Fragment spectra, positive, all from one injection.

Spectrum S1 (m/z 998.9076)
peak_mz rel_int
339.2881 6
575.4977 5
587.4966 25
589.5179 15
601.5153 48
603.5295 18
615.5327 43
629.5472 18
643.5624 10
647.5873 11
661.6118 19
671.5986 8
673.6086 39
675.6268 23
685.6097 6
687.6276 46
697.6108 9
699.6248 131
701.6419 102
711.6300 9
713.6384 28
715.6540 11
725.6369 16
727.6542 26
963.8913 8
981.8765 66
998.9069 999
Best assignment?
Ion formula probably C64H120NO6+. RT = 674 s

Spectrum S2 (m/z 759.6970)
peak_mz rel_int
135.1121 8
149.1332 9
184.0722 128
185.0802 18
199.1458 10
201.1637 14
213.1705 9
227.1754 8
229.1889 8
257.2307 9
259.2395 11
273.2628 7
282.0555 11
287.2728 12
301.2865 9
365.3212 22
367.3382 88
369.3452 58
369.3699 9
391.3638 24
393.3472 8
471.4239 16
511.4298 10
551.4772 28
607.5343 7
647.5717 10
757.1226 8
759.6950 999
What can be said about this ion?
Fragments with one fitting formula: 149.1332 C11H17+, 135.1121 C5H15N2O2+. Formula: undetermined. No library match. RT = 701 s

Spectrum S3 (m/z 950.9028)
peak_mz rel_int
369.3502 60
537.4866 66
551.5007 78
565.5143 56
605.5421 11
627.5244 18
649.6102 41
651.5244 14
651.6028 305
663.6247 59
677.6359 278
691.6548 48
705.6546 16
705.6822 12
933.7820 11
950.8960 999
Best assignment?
Formula: undetermined. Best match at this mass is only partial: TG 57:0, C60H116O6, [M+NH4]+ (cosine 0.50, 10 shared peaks). RT = 701 s

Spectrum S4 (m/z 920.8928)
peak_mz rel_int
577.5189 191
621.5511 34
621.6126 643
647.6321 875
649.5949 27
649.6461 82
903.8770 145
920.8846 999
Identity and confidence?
Formula: undetermined. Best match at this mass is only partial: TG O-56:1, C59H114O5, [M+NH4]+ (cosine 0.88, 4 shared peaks). RT = 705 s

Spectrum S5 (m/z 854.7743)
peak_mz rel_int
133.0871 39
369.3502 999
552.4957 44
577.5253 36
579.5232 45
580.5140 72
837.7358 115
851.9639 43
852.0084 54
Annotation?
Likely the lipid CE 32:6 (C59H96O2, [M+NH4]+). RT = 709 s

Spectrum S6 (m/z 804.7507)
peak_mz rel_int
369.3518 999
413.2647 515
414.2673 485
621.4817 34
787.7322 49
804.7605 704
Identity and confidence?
A weak lead: CE 28:3, C55H94O2, [M+NH4]+. RT = 724 s

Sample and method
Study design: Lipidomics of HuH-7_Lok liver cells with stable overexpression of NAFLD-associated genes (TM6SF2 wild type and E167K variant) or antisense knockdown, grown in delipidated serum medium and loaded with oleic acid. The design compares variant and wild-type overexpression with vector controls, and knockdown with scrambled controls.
Run type: pooled QC
Method: positive mode QTOF
Data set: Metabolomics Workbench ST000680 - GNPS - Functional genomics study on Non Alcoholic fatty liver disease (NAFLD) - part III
